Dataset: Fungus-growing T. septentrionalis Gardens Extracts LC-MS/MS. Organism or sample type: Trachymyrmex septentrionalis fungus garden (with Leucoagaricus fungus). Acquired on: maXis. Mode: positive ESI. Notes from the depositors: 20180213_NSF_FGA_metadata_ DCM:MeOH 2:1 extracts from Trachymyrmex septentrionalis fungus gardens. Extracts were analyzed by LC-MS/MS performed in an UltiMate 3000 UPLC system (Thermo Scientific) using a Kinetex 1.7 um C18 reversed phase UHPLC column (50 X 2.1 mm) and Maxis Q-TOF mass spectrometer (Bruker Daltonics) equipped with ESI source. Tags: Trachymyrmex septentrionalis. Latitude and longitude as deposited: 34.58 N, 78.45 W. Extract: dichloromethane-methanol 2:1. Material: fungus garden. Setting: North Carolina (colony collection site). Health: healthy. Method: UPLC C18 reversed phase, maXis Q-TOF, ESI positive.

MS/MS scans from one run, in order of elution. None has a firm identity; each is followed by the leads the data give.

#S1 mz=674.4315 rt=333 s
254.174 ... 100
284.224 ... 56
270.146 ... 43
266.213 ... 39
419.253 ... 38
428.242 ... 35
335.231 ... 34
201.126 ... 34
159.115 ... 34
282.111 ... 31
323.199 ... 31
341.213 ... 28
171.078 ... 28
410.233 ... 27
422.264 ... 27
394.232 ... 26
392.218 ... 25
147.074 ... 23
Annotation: Tentative formulas, best first: C33H66NNaO9P+ 0.20.

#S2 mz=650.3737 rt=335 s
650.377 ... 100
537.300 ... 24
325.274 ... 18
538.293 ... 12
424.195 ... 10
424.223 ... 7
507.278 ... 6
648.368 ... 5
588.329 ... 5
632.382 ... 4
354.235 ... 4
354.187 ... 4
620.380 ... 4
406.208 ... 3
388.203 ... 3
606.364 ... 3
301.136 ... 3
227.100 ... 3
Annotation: Best ion formula, uncertain: C30H53N5NaO9+. This ion alone may not settle the call.
Peaks:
- 507.278 C23H40N4NaO7+
- 537.300 C27H46NaO9+
- 588.329 C29H47N3NaO8+
- 606.364 C29H51N4NaO8+•
- 650.377 C30H53N5NaO9+ precursor

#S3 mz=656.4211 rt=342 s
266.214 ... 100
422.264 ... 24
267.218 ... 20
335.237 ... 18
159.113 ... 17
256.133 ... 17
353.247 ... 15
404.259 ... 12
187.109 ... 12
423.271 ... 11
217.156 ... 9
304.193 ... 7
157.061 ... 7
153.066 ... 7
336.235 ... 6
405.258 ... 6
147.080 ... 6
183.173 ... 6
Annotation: Best ion formula, uncertain: C32H58N5O9+.
Peaks:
- 147.080 C10H11O+
- 153.066 C7H9N2O2+
- 157.061 C6H9N2O3+
- 159.113 C7H15N2O2+
- 187.109 C8H15N2O3+
- 217.156 C10H21N2O3+
- 256.133 C16H18NO2+
- 304.193 C18H26NO3+
- 335.237 C24H31O+
- 353.247 C24H33O2+
- 404.259 C24H36O5+•
- 405.258 C19H37N2O7+

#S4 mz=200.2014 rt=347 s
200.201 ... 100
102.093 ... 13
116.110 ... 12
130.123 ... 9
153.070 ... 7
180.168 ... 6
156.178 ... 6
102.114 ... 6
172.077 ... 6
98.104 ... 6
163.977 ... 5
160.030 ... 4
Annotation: C12H26NO+; most likely C12H25NO as [M+H]+. No structure assigned.

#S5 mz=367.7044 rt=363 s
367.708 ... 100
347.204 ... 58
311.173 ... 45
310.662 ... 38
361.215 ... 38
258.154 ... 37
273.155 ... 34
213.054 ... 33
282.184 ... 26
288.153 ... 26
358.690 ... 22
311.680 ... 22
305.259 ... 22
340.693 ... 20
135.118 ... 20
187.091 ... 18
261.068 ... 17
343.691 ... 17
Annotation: Losses from the precursor: HCN to 340.693. Fragments with one fitting formula: 135.118 C10H15+.

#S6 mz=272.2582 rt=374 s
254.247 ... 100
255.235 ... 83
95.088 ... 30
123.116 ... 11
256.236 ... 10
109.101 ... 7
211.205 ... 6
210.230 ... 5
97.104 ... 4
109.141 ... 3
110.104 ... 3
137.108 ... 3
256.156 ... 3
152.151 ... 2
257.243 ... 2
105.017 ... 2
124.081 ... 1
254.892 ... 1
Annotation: Best ion formula, uncertain: C16H34NO2+. This scan alone may not settle the call.

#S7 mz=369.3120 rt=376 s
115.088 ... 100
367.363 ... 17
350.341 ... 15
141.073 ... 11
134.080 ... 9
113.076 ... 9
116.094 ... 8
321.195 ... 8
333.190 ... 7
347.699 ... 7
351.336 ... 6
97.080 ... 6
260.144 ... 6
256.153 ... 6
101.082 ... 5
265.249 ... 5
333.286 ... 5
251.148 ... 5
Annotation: Fragments with one fitting formula: 134.080 C5H12NO3+, 101.082 C3H9N4+.

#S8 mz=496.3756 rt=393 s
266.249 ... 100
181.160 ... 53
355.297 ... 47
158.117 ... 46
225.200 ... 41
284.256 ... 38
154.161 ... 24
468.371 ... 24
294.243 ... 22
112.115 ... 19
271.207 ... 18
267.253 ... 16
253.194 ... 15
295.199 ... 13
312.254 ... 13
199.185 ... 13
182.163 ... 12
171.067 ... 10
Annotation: C27H50N3O5+; most likely C27H49N3O5 as [M+H]+. No structure assigned. This scan alone may not settle the call.
Peaks:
- 158.117 C8H16NO2+
- 181.160 C12H21O+
- 253.194 C19H25+
- 266.249 C17H32NO+
- 271.207 C19H27O+
- 294.243 C18H32NO2+
- 312.254 C18H34NO3+
